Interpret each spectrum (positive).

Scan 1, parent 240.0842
strong (>30%): 87.0442 [C4H7O2+] 172.0969 [C8H14NO3+]
medium (5-30%): 73.0288 [C3H5O2+] 86.0601 [C4H8NO+] 158.0813 [C7H12NO3+] 240.0846 [C9H15NNaO5+ precursor]
weak (<5%): 89.0597 [C4H9O2+] 90.9763
What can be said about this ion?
Ion C9H15NNaO5+, likely [M+Na]+ of C9H15NO5; structure open. Another ion of the same compound would help confirm this. Estimated probability 0.76. It comes off at 511 s.

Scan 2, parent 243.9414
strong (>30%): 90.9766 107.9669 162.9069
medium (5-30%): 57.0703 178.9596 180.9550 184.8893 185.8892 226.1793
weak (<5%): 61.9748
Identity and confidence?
Likely inorganic or metal-containing ion. Estimated probability 0.80. It comes off at 511 s.

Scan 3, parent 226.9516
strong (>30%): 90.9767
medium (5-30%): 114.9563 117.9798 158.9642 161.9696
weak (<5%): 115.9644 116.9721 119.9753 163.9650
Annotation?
Likely inorganic or metal-containing ion. Estimated probability 0.80. It comes off at 515 s.

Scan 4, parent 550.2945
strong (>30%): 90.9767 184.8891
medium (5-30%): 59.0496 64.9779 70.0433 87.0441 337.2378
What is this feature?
By mass alone: 87.0441 C4H7O2+, 59.0496 C3H7O+. It comes off at 516 s.

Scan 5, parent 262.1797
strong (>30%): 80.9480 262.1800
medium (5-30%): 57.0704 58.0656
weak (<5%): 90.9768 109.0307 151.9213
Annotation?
Best ion formula, uncertain: C16H24NO2+. This scan alone may not settle the call. It comes off at 517 s.

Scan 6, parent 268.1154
strong (>30%): 87.0441 [C4H7O2+] 90.9766 101.0598 [C5H9O2+] 172.0968 [C8H14NO3+] 186.1125 [C9H16NO3+]
medium (5-30%): 98.9842 158.9639 172.9778 268.1155 [C11H19NNaO5+ precursor]
weak (<5%): 200.8627
Identity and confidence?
Ion C11H19NNaO5+, likely [M+Na]+ of C11H19NO5; structure open. Another ion of the same compound would help confirm this. Estimated probability 0.80. It comes off at 518 s.

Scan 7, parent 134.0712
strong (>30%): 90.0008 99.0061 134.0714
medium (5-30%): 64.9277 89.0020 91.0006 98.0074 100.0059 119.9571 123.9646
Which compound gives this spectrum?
Best ion formula, uncertain: C7H8N3+. The call may need more than this one scan. Some main peaks are unassigned, so the spectrum may be mixed. It comes off at 519 s.

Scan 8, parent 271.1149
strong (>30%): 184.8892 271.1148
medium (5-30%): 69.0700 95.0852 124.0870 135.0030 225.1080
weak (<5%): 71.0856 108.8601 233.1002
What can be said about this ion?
By mass alone: 124.0870 C6H10N3+, 95.0852 C7H11+, 71.0856 C5H11+, 69.0700 C5H9+. It comes off at 519 s.

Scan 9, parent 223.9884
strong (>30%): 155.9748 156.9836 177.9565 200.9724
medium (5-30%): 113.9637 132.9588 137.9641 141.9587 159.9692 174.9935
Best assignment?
Likely inorganic or metal-containing ion. Estimated probability 0.80. It comes off at 520 s.

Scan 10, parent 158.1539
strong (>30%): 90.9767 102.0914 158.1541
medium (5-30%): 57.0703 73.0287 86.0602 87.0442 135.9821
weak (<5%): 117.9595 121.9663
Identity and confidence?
Best ion formula, uncertain: C9H20NO+. It comes off at 521 s.

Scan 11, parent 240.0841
strong (>30%): 87.0442 [C4H7O2+] 172.0970 [C8H14NO3+]
medium (5-30%): 89.0601 [C4H9O2+] 158.0815 [C7H12NO3+] 173.1005 240.0843 [C9H15NNaO5+ precursor]
weak (<5%): 73.0286 [C3H5O2+] 90.9767
What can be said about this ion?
Best ion formula, uncertain: C9H15NNaO5+. Another ion of the same compound would help confirm this. Estimated probability 0.84. It comes off at 522 s.

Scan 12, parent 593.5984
strong (>30%): 310.3095 [C20H40NO+]
medium (5-30%): 89.0598 309.3260 [C20H41N2+] 311.3131 327.3374 [C20H43N2O+] 593.5986 [C38H77N2O2+ precursor]
Annotation?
Likely CCCCCCCCCCCCCCCCCC(=O)NCCNC(=O)CCCCCCCCCCCCCCCCC or a close isomer (C38H76N2O2, [M+H]+). Likely class: Fatty Acyls. Estimated probability 0.75. It comes off at 523 s.
Structure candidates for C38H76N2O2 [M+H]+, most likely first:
  CCCCCCCCCCCCCCCCCC(=O)NCCNC(=O)CCCCCCCCCCCCCCCCC, p=0.75
  not listed, p=0.25

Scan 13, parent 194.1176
strong (>30%): 135.0441 [C8H7O2+] 194.1176 [C11H16NO2+ precursor]
medium (5-30%): 58.0656 [C3H8N+] 116.9680
weak (<5%): 89.0598 107.0493 [C7H7O+] 136.0474
Which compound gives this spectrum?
Tentatively (4-carboxyphenyl)methyl-trimethylazanium, C[N+](C)(C)Cc1ccc(C(=O)O)cc1 (C11H16NO2, [M]+). Estimated probability 0.57. It comes off at 523 s.
Structure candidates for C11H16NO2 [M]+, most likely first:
  (4-carboxyphenyl)methyl-trimethylazanium, C[N+](C)(C)Cc1ccc(C(=O)O)cc1, p=0.57
  (3-carboxyphenyl)methyl-trimethylazanium, C[N+](C)(C)Cc1cccc(C(=O)O)c1, p=0.06
  not listed, p=0.37

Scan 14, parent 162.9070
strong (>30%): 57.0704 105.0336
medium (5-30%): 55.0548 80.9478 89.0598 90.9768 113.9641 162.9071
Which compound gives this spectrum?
No annotation. It comes off at 524 s.

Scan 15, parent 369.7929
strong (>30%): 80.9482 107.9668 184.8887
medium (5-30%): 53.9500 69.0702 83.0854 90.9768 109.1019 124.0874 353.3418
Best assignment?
Likely inorganic or metal-containing ion. Estimated probability 0.80. It comes off at 524 s.

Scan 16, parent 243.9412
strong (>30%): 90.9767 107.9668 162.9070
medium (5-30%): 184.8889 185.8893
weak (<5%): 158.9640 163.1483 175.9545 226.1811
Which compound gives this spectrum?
Likely inorganic or metal-containing ion. Estimated probability 0.80. It comes off at 526 s.

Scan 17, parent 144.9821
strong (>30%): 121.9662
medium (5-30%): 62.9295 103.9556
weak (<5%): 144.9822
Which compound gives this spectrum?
Likely inorganic or metal-containing ion. Estimated probability 0.80. It comes off at 527 s.

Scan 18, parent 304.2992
strong (>30%): 304.2993 [C21H38N+ precursor]
medium (5-30%): 80.0496 [C5H6N+] 90.9766 91.0542 [C7H7+]
weak (<5%): 57.0704 [C4H9+] 58.0656 [C3H8N+] 71.0859 82.9451 113.0596 212.2367 [C14H30N+]
What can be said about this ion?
[M]+ of C21H38N; a weak lead is Benzododecinium, CCCCCCCCCCCC[N+](C)(C)Cc1ccccc1 or something close to it. Estimated probability 0.52. It comes off at 527 s.
Structure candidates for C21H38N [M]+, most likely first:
  Benzododecinium, CCCCCCCCCCCC[N+](C)(C)Cc1ccccc1, p=0.52
  Cetylpyridinium, CCCCCCCCCCCCCCCC[n+]1ccccc1, p=0.10
  not listed, p=0.38

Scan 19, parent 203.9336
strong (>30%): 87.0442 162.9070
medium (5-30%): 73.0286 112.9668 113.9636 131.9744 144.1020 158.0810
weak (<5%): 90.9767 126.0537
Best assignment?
No confident match or formula. It comes off at 529 s.

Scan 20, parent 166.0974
strong (>30%): 124.0870 [C6H10N3+] 166.0976 [C8H12N3O+ precursor]
medium (5-30%): 80.9480 83.0605 [C4H7N2+] 84.9598 87.0441 107.0604 [C6H7N2+] 125.0710 [C6H9N2O+] 125.0822 148.0870 [C8H10N3+]
Which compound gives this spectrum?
Ion C8H12N3O+, likely [M+H]+ of C8H11N3O; structure open. Estimated probability 0.76. It comes off at 530 s.

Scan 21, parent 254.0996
strong (>30%): 87.0441 [C4H7O2+] 172.0969 [C8H14NO3+]
medium (5-30%): 186.1124 [C9H16NO3+] 194.0786 [C8H13NNaO3+] 254.1001 [C10H17NNaO5+ precursor]
weak (<5%): 101.0597 [C5H9O2+] 173.1003 185.8890
Annotation?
Tentatively 2-[acetyl(2-acetyloxyethyl)amino]ethyl acetate, CC(=O)OCCN(CCOC(C)=O)C(C)=O (C10H17NO5, [M+Na]+). Likely class: Carboxylic acids and derivatives. Estimated probability 0.65. It comes off at 532 s.
Structure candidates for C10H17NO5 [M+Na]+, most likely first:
  2-[acetyl(2-acetyloxyethyl)amino]ethyl acetate, CC(=O)OCCN(CCOC(C)=O)C(C)=O, p=0.65
  not listed, p=0.35

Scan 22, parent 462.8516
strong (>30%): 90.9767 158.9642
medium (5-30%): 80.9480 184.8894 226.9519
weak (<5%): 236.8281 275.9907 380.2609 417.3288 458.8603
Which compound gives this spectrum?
Likely salt cluster ion: C4H8O10Cl2Na6K+. Estimated probability 0.87. It comes off at 532 s.

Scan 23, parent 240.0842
strong (>30%): 87.0442 [C4H7O2+] 172.0970 [C8H14NO3+]
medium (5-30%): 73.0288 [C3H5O2+] 89.0598 [C4H9O2+] 158.0813 [C7H12NO3+] 240.0847 [C9H15NNaO5+ precursor]
weak (<5%): 90.9767
What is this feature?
Best ion formula, uncertain: C9H15NNaO5+. Another ion of the same compound would help confirm this. Estimated probability 0.83. It comes off at 533 s.

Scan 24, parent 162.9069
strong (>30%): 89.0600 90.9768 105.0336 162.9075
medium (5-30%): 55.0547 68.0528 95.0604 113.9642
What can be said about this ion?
Likely inorganic or metal-containing ion. This scan alone may not settle the call. Estimated probability 0.78. It comes off at 534 s.

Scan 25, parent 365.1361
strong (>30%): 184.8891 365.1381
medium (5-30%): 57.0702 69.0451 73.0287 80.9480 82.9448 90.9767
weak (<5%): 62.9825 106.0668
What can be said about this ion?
By mass alone: 73.0287 C3H5O2+, 69.0451 C3H5N2+, 57.0702 C4H9+. It comes off at 535 s.

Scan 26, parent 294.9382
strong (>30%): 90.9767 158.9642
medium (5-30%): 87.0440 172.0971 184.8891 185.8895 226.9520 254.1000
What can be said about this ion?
Likely inorganic or metal-containing ion. Estimated probability 0.80. It comes off at 535 s.

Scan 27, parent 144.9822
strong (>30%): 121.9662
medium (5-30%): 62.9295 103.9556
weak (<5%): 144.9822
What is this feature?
Likely inorganic or metal-containing ion. Estimated probability 0.80. It comes off at 537 s.

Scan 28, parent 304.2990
strong (>30%): 304.2992 [C21H38N+ precursor]
medium (5-30%): 80.0497 [C5H6N+] 90.9766 91.0542 [C7H7+]
weak (<5%): 57.0704 [C4H9+] 58.0656 [C3H8N+] 71.0858 [C5H11+] 82.9449 113.0597 212.2369 [C14H30N+]
Best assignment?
[M]+ of C21H38N; a weak lead is Benzododecinium, CCCCCCCCCCCC[N+](C)(C)Cc1ccccc1 or something close to it. Estimated probability 0.52. It comes off at 538 s.
Structure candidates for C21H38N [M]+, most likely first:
  Benzododecinium, CCCCCCCCCCCC[N+](C)(C)Cc1ccccc1, p=0.52
  Cetylpyridinium, CCCCCCCCCCCCCCCC[n+]1ccccc1, p=0.10
  not listed, p=0.38

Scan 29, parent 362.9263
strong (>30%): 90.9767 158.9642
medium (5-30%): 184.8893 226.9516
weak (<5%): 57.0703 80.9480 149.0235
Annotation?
Likely salt cluster ion: C5H5O10Na6+. Estimated probability 0.94. It comes off at 538 s.

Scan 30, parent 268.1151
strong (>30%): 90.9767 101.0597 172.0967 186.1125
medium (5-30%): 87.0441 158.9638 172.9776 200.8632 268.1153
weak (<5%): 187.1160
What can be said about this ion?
By mass alone: 172.0967 C8H14NO3+, 101.0597 C5H9O2+, 87.0441 C4H7O2+. It comes off at 539 s.

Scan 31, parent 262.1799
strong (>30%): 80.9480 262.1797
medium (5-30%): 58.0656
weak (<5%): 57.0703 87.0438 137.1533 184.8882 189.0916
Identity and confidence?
Best ion formula, uncertain: C16H24NO2+. This scan alone may not settle the call. It comes off at 540 s.

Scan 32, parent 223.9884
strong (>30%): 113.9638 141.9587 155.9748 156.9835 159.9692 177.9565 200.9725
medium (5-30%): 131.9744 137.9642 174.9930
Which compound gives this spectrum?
Likely inorganic or metal-containing ion. Estimated probability 0.80. It comes off at 540 s.

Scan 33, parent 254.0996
strong (>30%): 87.0441 [C4H7O2+] 172.0969 [C8H14NO3+]
medium (5-30%): 173.1007 186.1123 [C9H16NO3+] 194.0785 [C8H13NNaO3+] 254.0995 [C10H17NNaO5+ precursor]
weak (<5%): 101.0598 185.8892
Best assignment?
Tentatively 2-[acetyl(2-acetyloxyethyl)amino]ethyl acetate, CC(=O)OCCN(CCOC(C)=O)C(C)=O (C10H17NO5, [M+Na]+). Likely class: Carboxylic acids and derivatives. Estimated probability 0.65. It comes off at 542 s.
Structure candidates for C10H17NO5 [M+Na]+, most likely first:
  2-[acetyl(2-acetyloxyethyl)amino]ethyl acetate, CC(=O)OCCN(CCOC(C)=O)C(C)=O, p=0.65
  not listed, p=0.35

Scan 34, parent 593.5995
strong (>30%): 309.3261 [C20H41N2+] 310.3094 [C20H40NO+]
medium (5-30%): 184.8886 252.8762 311.3116 327.3370 [C20H43N2O+]
weak (<5%): 175.9035 320.8628 338.0085 415.6927
Identity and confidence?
Best ion formula, uncertain: C38H77N2O2+. The call may need more than this one scan. Estimated probability 0.68. It comes off at 544 s.
Structure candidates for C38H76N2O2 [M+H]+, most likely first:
  CCCCCCCCCCCCCCCCCC(=O)NCCNC(=O)CCCCCCCCCCCCCCCCC, p=0.45
  N-(2-aminoethyl)-N-octadecanoyloctadecanamide, CCCCCCCCCCCCCCCCCC(=O)N(CCN)C(=O)CCCCCCCCCCCCCCCCC, p=0.03
  not listed, p=0.52

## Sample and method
Organism or sample type: Mus musculus
MS platform: Q Exactive
Preparation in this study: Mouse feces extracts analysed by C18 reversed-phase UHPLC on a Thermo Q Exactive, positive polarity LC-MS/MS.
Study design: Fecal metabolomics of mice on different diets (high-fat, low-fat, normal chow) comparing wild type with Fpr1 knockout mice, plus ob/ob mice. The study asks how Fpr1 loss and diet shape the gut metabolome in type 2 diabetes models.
Genotype: Fpr1 knockout
Material: feces
Medium: high-fat diet
Data set: SEED - Fpr1
Keywords: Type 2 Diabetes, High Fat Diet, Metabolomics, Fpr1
